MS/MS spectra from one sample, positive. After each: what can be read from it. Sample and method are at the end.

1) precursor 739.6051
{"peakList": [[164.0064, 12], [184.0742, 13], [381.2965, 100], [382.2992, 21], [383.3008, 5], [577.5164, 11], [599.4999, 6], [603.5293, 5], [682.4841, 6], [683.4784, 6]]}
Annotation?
Composition C42H84NaO8+; not identified further. A better scan would help confirm this. (p = 0.94). Eluted at 551 s.
Annotated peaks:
- m/z 603.5293 C37H72NaO4+
- m/z 577.5164 C35H70NaO4+
- m/z 381.2965 C21H42NaO4+

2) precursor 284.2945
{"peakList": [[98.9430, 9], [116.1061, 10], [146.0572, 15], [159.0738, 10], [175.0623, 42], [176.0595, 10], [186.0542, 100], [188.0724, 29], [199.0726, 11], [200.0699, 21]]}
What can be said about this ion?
Best ion formula, uncertain: C18H38NO+. Some main peaks are unassigned, so the spectrum may be mixed. Eluted at 552 s.

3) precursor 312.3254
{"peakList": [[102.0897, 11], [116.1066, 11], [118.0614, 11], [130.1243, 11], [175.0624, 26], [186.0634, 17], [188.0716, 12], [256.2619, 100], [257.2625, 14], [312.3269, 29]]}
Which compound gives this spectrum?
C20H42NO+; most likely C20H41NO as [M+H]+. No structure assigned. Eluted at 558 s.

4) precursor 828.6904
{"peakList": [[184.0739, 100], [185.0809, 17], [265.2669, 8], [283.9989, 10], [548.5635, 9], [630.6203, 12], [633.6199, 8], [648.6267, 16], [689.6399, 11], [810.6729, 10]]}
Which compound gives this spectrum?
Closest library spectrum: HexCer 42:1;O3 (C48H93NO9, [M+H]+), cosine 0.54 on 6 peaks; too weak to name it. No confident formula. Precursor loses C6H12O6 to 648.6267. Eluted at 564 s.

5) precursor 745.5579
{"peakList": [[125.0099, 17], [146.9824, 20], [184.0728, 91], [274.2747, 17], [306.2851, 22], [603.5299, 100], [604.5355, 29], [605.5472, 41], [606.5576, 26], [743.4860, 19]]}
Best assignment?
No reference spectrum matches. No confident formula. Eluted at 570 s.

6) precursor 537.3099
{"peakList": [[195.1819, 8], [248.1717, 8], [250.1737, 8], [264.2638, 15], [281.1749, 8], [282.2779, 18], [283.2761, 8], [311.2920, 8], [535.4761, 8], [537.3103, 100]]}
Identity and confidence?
Best ion formula, uncertain: C31H47NaO4P+. This ion alone may not settle the call. Eluted at 572 s.

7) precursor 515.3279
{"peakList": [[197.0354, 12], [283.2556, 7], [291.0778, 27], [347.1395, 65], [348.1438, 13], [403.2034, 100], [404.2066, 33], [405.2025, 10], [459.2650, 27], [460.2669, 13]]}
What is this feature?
C31H48O4P+; most likely C31H47O4P as [M+H]+. No structure assigned. (p = 0.86). Eluted at 573 s.
Structure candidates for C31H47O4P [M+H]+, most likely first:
- 0.06 CC(=O)CP(=O)(Oc1ccc(C(C)(C)C)cc1C(C)(C)C)Oc1ccc(C(C)(C)C)cc1C(C)(C)C (in silico)
- 0.06 CC(C)(C)c1cc2c(c(C(C)(C)C)c1)OP(=O)(O)Oc1c(cc(C(C)(C)C)cc1C(C)(C)C)CCC2
- 0.88 something else
Annotated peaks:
- m/z 459.2650 C27H40O4P+ (loss of C4H8)
- m/z 403.2034 C23H32O4P+
- m/z 347.1395 C19H24O4P+
- m/z 291.0778 C15H16O4P+
- m/z 197.0354 C9H10O3P+

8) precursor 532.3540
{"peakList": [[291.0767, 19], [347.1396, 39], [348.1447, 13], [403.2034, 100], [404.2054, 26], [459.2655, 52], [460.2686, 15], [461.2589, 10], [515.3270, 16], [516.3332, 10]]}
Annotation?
Best ion formula, uncertain: C33H46N3O3+. A better scan would help confirm this. (p = 0.81). Eluted at 574 s.
Annotated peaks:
- m/z 515.3270 C33H43N2O3+ (loss of NH3)
- m/z 459.2655 C29H35N2O3+ (loss of C4H11N)
- m/z 403.2034 C25H27N2O3+
- m/z 347.1396 C21H19N2O3+
- m/z 291.0767 C17H11N2O3+

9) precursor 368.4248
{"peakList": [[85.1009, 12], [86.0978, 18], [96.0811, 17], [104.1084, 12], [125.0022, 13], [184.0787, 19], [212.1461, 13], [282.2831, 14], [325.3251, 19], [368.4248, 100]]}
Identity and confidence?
Best ion formula, uncertain: C25H54N+. A better scan would help confirm this. Eluted at 584 s.

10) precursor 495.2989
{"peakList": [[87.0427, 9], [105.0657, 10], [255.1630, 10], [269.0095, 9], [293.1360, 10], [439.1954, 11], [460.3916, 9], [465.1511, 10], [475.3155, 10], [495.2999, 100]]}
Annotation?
Composition C29H45NaO3P+; not identified further. This ion alone may not settle the call. Eluted at 587 s.

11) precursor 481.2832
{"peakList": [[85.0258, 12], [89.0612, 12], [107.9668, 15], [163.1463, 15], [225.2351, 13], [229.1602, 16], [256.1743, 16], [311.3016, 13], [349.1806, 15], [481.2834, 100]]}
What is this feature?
Composition C28H43NaO3P+; not identified further. This ion alone may not settle the call. Eluted at 592 s.

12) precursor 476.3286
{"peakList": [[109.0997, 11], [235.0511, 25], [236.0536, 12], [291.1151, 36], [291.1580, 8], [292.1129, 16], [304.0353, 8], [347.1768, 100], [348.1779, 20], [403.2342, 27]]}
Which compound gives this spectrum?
Best ion formula, uncertain: C30H42N3O2+. (p = 0.87). Eluted at 593 s.
Annotated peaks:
- m/z 347.1768 C22H23N2O2+
- m/z 291.1151 C18H15N2O2+

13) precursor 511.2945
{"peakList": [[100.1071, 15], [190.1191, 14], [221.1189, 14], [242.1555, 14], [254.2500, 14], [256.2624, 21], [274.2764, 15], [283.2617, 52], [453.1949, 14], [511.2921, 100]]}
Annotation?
Best ion formula, uncertain: C29H45NaO4P+. This ion alone may not settle the call. Eluted at 595 s.

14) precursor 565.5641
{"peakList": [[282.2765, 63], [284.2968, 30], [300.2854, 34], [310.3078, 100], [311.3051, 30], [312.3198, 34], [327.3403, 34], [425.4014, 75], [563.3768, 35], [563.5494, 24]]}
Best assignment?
Composition C36H73N2O2+; not identified further. A better scan would help confirm this. Some main peaks are unassigned, so the spectrum may be mixed. Eluted at 602 s.

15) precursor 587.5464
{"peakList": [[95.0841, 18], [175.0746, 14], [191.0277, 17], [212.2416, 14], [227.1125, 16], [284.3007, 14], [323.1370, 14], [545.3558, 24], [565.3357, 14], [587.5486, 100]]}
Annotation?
Best ion formula, uncertain: C36H72N2NaO2+. This ion alone may not settle the call. Some main peaks are unassigned, so the spectrum may be mixed. Eluted at 611 s.

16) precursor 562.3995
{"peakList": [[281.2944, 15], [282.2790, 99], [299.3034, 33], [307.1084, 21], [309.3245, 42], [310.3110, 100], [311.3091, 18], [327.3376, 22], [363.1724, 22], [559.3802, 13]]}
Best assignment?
Best ion formula, uncertain: C33H57NO4P+. (p = 0.52). Eluted at 623 s.
Structure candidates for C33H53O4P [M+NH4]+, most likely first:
- 0.12 bis(2,4-ditert-butylphenyl) pentyl phosphate, CCCCCOP(=O)(Oc1ccc(C(C)(C)C)cc1C(C)(C)C)Oc1ccc(C(C)(C)C)cc1C(C)(C)C
- 0.88 something else
Annotated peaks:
- m/z 363.1724 C20H28O4P+
- m/z 310.3110 C20H40NO+
- m/z 307.1084 C16H20O4P+
- m/z 282.2790 C18H36NO+

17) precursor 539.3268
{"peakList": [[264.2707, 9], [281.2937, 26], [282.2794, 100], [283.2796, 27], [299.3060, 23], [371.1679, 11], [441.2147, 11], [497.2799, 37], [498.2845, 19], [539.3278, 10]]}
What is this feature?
Best ion formula, uncertain: C31H49NaO4P+. This ion alone may not settle the call. Some main peaks are unassigned, so the spectrum may be mixed. Eluted at 624 s.

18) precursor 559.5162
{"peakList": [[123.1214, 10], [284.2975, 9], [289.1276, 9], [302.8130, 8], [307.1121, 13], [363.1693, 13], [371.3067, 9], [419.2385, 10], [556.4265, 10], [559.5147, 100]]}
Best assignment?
Best ion formula, uncertain: C34H68N2NaO2+. This ion alone may not settle the call. Eluted at 625 s.

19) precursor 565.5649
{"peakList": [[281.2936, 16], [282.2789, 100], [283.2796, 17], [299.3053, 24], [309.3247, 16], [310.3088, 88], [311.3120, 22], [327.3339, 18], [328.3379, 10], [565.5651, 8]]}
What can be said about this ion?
Likely N-[2-(hexadecanoylamino)ethyl]octadecanamide, CCCCCCCCCCCCCCCCCC(=O)NCCNC(=O)CCCCCCCCCCCCCCC or a close isomer (C36H72N2O2, [M+H]+). (p = 0.72). Eluted at 626 s.
Structure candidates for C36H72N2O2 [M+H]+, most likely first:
- 0.72 N-[2-(hexadecanoylamino)ethyl]octadecanamide, CCCCCCCCCCCCCCCCCC(=O)NCCNC(=O)CCCCCCCCCCCCCCC
- 0.28 something else
Annotated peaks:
- m/z 565.5651 C36H73N2O2+ precursor
- m/z 310.3088 C20H40NO+
- m/z 309.3247 C20H41N2+
- m/z 299.3053 C18H39N2O+
- m/z 282.2789 C18H36NO+
- m/z 281.2936 C18H37N2+

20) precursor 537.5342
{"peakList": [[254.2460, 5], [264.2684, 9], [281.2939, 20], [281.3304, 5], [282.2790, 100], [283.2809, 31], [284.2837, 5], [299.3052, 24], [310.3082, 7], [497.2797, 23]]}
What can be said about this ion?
Best ion formula, uncertain: C34H69N2O2+. (p = 0.58). Eluted at 626 s.
Structure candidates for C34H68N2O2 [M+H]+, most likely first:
- 0.29 N-[2-(hexadecanoylamino)ethyl]hexadecanamide, CCCCCCCCCCCCCCCC(=O)NCCNC(=O)CCCCCCCCCCCCCCC
- 0.71 something else
Annotated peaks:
- m/z 310.3082 C20H40NO+
- m/z 299.3052 C18H39N2O+
- m/z 282.2790 C18H36NO+
- m/z 281.2939 C18H37N2+
- m/z 264.2684 C18H34N+
- m/z 254.2460 C16H32NO+

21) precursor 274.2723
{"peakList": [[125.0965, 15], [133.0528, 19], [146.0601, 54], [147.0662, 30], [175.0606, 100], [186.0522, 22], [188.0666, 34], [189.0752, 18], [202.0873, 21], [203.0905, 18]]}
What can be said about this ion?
Best ion formula, uncertain: C16H36NO2+. A better scan would help confirm this. Some main peaks are unassigned, so the spectrum may be mixed. Eluted at 633 s.

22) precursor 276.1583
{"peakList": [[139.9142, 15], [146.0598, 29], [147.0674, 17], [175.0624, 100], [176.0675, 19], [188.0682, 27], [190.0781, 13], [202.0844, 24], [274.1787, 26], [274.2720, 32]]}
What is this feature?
Best ion formula, uncertain: C16H22NO3+. Eluted at 637 s.

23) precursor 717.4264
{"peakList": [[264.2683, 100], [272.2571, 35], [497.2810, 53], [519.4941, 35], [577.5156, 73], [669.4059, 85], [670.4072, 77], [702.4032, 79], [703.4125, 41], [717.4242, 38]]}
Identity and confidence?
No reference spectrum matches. No confident formula. Eluted at 644 s.

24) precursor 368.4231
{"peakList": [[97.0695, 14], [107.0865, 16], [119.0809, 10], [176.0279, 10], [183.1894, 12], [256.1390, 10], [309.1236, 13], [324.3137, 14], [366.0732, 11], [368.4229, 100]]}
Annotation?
Best ion formula, uncertain: C25H54N+. A better scan would help confirm this. Eluted at 644 s.

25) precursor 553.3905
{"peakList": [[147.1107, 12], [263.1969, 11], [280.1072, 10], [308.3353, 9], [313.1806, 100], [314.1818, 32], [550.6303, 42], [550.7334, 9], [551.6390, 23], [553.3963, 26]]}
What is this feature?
Tentatively vitamin e succinate, Cc1c(C)c2c(c(C)c1OC(=O)CCC(=O)O)CCC(C)(CCCC(C)CCCC(C)CCCC(C)C)O2 or a related isomer (C33H54O5, [M+Na]+). A better scan would help confirm this. (p = 0.53). Eluted at 653 s.
Structure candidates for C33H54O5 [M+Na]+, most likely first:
- 0.53 vitamin e succinate, Cc1c(C)c2c(c(C)c1OC(=O)CCC(=O)O)CCC(C)(CCCC(C)CCCC(C)CCCC(C)C)O2
- 0.47 something else
Annotated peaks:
- m/z 313.1806 C20H25O3+
- m/z 263.1969 C15H28NaO2+

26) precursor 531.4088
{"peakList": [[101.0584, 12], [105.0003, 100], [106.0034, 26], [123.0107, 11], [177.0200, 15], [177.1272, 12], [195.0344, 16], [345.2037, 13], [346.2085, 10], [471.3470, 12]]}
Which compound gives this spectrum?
C30H59O5S+; most likely C30H58O5S as [M+H]+. No structure assigned. Class: Carboxylic acids and derivatives. (p = 0.83). Eluted at 654 s.
Structure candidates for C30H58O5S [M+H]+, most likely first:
- 0.30 Didodecyl 3,3'-sulphinylbispropionate, CCCCCCCCCCCCOC(=O)CC[S+]([O-])CCC(=O)OCCCCCCCCCCCC
- 0.70 something else
Annotated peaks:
- m/z 471.3470 C27H51O4S+ (loss of C3H8O)
- m/z 177.1272 C12H17O+
- m/z 123.0107 C3H7O3S+
- m/z 105.0003 C3H5O2S+
- m/z 101.0584 C5H9O2+

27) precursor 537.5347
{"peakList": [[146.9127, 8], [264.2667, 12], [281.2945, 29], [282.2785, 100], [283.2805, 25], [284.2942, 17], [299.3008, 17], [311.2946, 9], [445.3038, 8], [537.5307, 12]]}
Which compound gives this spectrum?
Best ion formula, uncertain: C34H69N2O2+. (p = 0.63). Eluted at 657 s.
Structure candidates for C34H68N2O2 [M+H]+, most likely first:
- 0.29 N-[2-(hexadecanoylamino)ethyl]hexadecanamide, CCCCCCCCCCCCCCCC(=O)NCCNC(=O)CCCCCCCCCCCCCCC
- 0.03 2-hexyl-N-[2-(2-hexyldecanoylamino)ethyl]decanamide, CCCCCCCCC(CCCCCC)C(=O)NCCNC(=O)C(CCCCCC)CCCCCCCC
- 0.68 something else
Annotated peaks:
- m/z 537.5307 C34H69N2O2+ precursor
- m/z 311.2946 C20H39O2+
- m/z 284.2942 C18H38NO+
- m/z 282.2785 C18H36NO+
- m/z 281.2945 C18H37N2+
- m/z 264.2667 C18H34N+

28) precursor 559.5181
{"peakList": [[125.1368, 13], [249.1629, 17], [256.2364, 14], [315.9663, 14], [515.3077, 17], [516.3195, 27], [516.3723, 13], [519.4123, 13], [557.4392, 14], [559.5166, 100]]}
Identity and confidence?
Best ion formula, uncertain: C34H68N2NaO2+. This ion alone may not settle the call. Some main peaks are unassigned, so the spectrum may be mixed. Eluted at 659 s.

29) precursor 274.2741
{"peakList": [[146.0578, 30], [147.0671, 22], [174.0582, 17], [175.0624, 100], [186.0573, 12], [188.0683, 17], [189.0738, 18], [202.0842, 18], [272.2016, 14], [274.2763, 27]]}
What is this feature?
Best ion formula, uncertain: C16H36NO2+. Some main peaks are unassigned, so the spectrum may be mixed. Eluted at 665 s.

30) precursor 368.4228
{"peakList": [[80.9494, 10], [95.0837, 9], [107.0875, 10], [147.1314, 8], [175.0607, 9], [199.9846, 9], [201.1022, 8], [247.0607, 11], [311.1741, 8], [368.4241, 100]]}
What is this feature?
Best ion formula, uncertain: C25H54N+. A better scan would help confirm this. Eluted at 685 s.

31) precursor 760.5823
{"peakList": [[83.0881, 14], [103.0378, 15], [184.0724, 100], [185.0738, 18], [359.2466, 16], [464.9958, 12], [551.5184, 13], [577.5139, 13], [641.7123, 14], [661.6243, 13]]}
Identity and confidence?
Probably PC 34:1, C42H82NO8P, as [M+H]+. Eluted at 685 s.

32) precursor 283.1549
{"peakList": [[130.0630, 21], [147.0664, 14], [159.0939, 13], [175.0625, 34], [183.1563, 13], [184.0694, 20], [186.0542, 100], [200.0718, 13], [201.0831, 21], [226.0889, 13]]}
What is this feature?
Best ion formula, uncertain: C15H23O5+. This spectrum alone may not be enough to confirm it. Some main peaks are unassigned, so the spectrum may be mixed. Eluted at 697 s.

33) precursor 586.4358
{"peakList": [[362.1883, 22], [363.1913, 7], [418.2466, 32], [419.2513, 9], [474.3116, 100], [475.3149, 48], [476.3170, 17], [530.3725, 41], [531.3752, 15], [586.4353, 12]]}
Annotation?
Best ion formula, uncertain: C38H56N3O2+. A better scan would help confirm this. (p = 0.88). Eluted at 704 s.
Annotated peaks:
- m/z 586.4353 C38H56N3O2+ precursor
- m/z 530.3725 C34H48N3O2+ (loss of C4H8)
- m/z 474.3116 C30H40N3O2+
- m/z 418.2466 C26H32N3O2+
- m/z 362.1883 C22H24N3O2+

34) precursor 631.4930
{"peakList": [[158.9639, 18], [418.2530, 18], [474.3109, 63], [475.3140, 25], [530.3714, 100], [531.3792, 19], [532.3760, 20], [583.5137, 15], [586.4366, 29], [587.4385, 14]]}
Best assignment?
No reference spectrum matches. No confident formula. Precursor loses C2H7N to 586.4366. Eluted at 706 s.

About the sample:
Species named by the depositors: Homo sapiens
Mass spectrometer: maXis
Preparation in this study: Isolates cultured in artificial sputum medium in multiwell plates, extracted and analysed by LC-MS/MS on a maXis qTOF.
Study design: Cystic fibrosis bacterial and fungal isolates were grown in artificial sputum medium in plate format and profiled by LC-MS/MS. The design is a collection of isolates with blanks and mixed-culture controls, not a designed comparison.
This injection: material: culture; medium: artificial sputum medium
Dataset: CF Strains ASM Media
